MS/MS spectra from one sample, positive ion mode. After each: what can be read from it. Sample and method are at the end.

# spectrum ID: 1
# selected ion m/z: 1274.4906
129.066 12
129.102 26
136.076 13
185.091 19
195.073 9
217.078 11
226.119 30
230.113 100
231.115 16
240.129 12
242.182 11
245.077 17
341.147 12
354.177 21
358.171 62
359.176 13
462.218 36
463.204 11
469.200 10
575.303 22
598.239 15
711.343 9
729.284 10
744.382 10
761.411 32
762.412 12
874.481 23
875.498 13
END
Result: Fragments with one fitting formula: 136.076 C8H10NO+, 129.102 C6H13N2O+. tR 5.3 min.

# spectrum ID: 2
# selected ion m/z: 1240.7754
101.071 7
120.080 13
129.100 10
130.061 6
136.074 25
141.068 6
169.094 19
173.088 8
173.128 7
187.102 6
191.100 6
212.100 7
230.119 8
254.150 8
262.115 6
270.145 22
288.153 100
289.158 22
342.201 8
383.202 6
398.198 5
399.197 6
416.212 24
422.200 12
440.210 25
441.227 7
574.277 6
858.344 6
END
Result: Fragments with one fitting formula: 173.128 C8H17N2O2+, 120.080 C8H10N+, 101.071 C4H9N2O+. tR 5.7 min.

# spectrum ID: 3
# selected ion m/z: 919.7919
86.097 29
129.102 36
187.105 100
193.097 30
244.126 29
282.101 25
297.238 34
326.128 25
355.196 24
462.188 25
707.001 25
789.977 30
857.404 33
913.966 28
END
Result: Fragments with one fitting formula: 129.102 C6H13N2O+, 86.097 C5H12N+. Often a marker: 86.097 (leucine or isoleucine immonium); isomers are possible. tR 5.4 min.

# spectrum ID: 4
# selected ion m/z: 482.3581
104.107 42 [C5H14NO+]
124.999 18 [C2H6O4P+]
140.067 6
155.007 6
181.027 16
184.074 100 [C5H15NO4P+]
185.075 8
240.100 8 [C8H19NO5P+]
480.335 12
482.360 11 [C24H53NO6P+ (precursor)]
END
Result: Likely the lipid LPC O-16:0 (C24H52NO6P, [M+H]+). tR 6.8 min.

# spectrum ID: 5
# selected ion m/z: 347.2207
93.068 7
133.099 7
135.082 11
137.098 13
145.101 7 [C11H13+]
149.096 18 [C10H13O+ (C11H18O3 lost)]
159.117 8 [C12H15+ (C9H16O4 lost)]
163.116 5
165.091 100 [C10H13O2+ (C11H18O2 lost)]
166.094 16
173.093 6
175.114 7
177.091 20 [C11H13O2+ (C10H18O2 lost)]
187.109 6
189.090 22 [C12H13O2+ (C9H18O2 lost)]
189.125 6
190.097 7
190.129 7
191.104 8
199.109 6
202.103 5
203.107 65
203.140 6
204.109 6
205.123 12
217.123 13
231.135 7
329.210 7 [C21H29O3+ (H2O lost)]
END
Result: Likely formula C21H30O4 ([M+H]+, ion C21H31O4+). A better scan would help confirm this. tR 4.9 min.
Chance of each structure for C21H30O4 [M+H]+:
Cc1c(C)c2c(c(C)c1O)C=CC(C)(CCCC(C)CCC(=O)O)O2 (in silico): 12%
not listed: 88%

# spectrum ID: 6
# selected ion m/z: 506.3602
104.107 51 [C5H14NO+]
122.025 4
124.999 19 [C2H6O4P+]
181.025 23 [C5H10O5P+]
184.073 100 [C5H15NO4P+]
185.074 12
240.100 11
241.030 3
241.107 3
504.335 9
506.360 12 [C26H53NO6P+ (precursor)]
END
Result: Tentatively the lipid LPC O-18:2 (C26H52NO6P, [M+H]+). tR 6.5 min.

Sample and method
Organism or sample type: Homo sapiens
Acquired on: maXis
Material: plasma
Title: S aureus infection biomarkers
